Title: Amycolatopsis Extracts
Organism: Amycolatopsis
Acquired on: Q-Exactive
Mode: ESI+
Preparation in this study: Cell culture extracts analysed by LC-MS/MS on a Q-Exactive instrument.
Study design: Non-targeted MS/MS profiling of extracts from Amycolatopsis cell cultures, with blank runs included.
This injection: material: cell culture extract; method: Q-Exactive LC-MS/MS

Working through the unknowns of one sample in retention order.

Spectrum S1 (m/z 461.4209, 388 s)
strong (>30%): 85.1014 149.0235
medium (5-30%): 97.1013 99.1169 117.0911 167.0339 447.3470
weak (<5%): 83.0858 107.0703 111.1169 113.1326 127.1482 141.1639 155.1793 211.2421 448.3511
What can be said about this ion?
Fragments with one fitting formula: 99.1169 C7H15+, 97.1013 C7H13+, 85.1014 C6H13+.

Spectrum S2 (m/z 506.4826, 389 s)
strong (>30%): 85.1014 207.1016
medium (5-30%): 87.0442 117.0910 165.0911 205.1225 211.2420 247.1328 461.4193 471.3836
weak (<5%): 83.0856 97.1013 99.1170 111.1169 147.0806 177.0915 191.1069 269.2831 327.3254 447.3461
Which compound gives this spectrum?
Fragments with one fitting formula: 87.0442 C4H7O2+, 85.1014 C6H13+.

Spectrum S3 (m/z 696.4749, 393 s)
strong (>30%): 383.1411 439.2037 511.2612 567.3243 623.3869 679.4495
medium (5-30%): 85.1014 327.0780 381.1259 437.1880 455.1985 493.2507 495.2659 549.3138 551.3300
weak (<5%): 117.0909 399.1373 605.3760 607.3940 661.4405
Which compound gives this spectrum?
Losses from the precursor: NH3 to 679.4495. Best ion formula, uncertain: C42H67NO5P+.

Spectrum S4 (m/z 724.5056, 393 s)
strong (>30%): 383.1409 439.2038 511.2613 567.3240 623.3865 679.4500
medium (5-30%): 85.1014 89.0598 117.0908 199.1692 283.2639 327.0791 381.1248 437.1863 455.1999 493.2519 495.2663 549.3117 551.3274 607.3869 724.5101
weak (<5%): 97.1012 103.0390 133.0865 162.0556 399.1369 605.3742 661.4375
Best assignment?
Losses from the precursor: C2H7N to 679.4500. Fragments with one fitting formula: 89.0598 C4H9O2+, 85.1014 C6H13+.

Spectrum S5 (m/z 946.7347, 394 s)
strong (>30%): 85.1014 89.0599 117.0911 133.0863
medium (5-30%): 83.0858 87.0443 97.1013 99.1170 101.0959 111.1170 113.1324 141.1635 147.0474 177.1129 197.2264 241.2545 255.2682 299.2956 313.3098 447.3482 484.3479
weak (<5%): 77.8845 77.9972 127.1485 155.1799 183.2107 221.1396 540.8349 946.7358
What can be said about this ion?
Fragments with one fitting formula: 99.1170 C7H15+, 97.1013 C7H13+, 89.0599 C4H9O2+, 85.1014 C6H13+, 83.0858 C6H11+.

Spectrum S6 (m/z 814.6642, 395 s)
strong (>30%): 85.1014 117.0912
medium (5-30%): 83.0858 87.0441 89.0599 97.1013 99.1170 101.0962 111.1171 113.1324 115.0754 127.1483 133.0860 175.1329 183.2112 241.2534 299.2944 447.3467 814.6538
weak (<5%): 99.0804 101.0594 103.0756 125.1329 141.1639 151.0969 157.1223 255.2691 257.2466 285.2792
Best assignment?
Fragments with one fitting formula: 113.1324 C8H17+, 99.1170 C7H15+, 97.1013 C7H13+, 89.0599 C4H9O2+, 85.1014 C6H13+.

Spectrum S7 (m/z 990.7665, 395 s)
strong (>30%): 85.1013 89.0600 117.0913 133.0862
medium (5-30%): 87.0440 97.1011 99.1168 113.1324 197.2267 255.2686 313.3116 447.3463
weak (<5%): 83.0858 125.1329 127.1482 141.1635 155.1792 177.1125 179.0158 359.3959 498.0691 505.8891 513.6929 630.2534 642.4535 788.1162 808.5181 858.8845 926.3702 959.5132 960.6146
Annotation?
Fragments with one fitting formula: 99.1168 C7H15+, 97.1011 C7H13+, 89.0600 C4H9O2+, 87.0440 C4H7O2+, 85.1013 C6H13+.

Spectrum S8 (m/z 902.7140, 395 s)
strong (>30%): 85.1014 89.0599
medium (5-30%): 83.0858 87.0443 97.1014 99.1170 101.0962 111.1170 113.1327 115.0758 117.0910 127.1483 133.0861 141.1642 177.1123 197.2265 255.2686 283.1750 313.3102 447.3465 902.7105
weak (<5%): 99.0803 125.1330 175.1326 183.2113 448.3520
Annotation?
Fragments with one fitting formula: 99.1170 C7H15+, 97.1014 C7H13+, 89.0599 C4H9O2+, 85.1014 C6H13+, 83.0858 C6H11+.

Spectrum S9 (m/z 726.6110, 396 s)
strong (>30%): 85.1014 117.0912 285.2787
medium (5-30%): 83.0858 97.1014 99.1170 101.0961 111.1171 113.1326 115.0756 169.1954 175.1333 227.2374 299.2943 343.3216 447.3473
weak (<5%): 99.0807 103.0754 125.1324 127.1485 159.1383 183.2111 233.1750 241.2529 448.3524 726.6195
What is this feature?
Peaks explained: 285.2787 C18H37O2+, 227.2374 C15H31O+, 175.1333 C9H19O3+, 117.0912 C6H13O2+, 99.1170 C7H15+, 85.1014 C6H13+. Best ion formula, uncertain: C39H84NO10+.
Candidates for C39H80O10 [M+NH4]+, with the chance of each: 0.13 CCCCCCCCCCCCOCC(C)OCC(C)OCC(C)OCC(C)OCC(C)OCC(C)OCC(C)OCC(C)OCC(C)O (in silico) | 0.06 CCCCCCCCCCCCOC(C)COC(C)COC(C)COC(C)COC(C)COC(C)COC(C)COC(C)COC(C)CO | 0.04 CCCCCCCCCCCCCCCOCC(C)OCC(C)OCC(C)OCC(C)OCC(C)OCC(C)OCCOCCOCCO | 0.77 not listed

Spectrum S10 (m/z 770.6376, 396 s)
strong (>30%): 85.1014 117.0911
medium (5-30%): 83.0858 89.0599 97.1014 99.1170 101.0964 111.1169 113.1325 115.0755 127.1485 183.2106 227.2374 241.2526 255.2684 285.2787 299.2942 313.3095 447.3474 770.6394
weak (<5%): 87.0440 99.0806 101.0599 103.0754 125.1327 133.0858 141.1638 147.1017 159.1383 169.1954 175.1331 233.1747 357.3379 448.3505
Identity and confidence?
Fragments: 299.2942 C19H39O2+, 117.0911 C6H13O2+, 85.1014 C6H13+. Best ion formula, uncertain: C41H88NO11+.

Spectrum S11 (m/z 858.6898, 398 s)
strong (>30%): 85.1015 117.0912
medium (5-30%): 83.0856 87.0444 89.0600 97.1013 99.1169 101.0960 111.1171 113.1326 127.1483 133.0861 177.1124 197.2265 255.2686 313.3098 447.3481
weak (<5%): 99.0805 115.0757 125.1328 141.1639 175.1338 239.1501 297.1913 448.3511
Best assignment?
Fragments with one fitting formula: 99.1169 C7H15+, 97.1013 C7H13+, 89.0600 C4H9O2+, 87.0444 C4H7O2+, 85.1015 C6H13+.

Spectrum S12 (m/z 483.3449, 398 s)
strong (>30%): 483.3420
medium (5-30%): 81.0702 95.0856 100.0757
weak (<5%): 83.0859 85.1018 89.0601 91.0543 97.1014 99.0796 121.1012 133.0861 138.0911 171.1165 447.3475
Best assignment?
Likely formula C29H48O4 ([M+Na]+, ion C29H48NaO4+). This ion alone may not settle the call.

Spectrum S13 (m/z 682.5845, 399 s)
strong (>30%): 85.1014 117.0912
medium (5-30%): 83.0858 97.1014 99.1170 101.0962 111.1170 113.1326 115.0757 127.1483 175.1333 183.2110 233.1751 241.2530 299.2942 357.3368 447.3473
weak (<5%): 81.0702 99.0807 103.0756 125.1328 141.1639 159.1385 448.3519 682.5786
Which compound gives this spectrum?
Likely formula C37H76O9 ([M+NH4]+, ion C37H80NO9+). A better scan would help confirm this.

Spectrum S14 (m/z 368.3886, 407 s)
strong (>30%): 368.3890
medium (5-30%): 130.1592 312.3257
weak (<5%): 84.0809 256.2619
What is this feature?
Losses from the precursor: C4H8 to 312.3257. Fragment formulas: 312.3257 C20H42NO+, 130.1592 C8H20N+, 84.0809 C5H10N+. Likely formula C24H49NO ([M+H]+, ion C24H50NO+).
Candidates for C24H49NO [M+H]+, with the chance of each: 0.14 N,N-dibutylhexadecanamide, CCCCCCCCCCCCCCCC(=O)N(CCCC)CCCC | 0.05 14-methyl-N-octylpentadecanamide, CCCCCCCCNC(=O)CCCCCCCCCCCCC(C)C | 0.05 N-octylhexadecanamide, CCCCCCCCCCCCCCCC(=O)NCCCCCCCC | 0.04 N-(2-ethylhexyl)hexadecanamide, CCCCCCCCCCCCCCCC(=O)NCC(CC)CCCC | 0.72 not listed

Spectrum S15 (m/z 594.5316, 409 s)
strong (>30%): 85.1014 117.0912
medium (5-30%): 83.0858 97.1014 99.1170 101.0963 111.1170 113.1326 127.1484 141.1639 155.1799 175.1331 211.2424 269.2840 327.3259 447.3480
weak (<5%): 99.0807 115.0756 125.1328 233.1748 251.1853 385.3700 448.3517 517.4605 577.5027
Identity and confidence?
Fragments with one fitting formula: 111.1170 C8H15+, 99.1170 C7H15+, 97.1014 C7H13+, 85.1014 C6H13+, 83.0858 C6H11+.

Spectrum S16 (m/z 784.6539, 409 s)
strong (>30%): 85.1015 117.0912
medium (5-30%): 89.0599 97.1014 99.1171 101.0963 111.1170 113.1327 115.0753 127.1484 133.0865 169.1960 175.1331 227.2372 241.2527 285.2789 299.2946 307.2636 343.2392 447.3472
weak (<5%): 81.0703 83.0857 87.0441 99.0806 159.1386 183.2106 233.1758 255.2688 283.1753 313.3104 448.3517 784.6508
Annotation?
Best ion formula, uncertain: C42H90NO11+. A better scan would help confirm this.
